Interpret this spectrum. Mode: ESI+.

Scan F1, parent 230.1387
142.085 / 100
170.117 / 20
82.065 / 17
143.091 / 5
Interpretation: C11H20NO4+; most likely C11H19NO4 as [M+H]+. No structure assigned. Retention 0.6 min.

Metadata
Source given for the study: food metagenome
Acquired on: maXis
Method: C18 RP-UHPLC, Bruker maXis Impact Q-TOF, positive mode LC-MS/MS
Extract: ethanol
Material: food and beverage
Dataset: Global Foodomics dataset 3500
Accession: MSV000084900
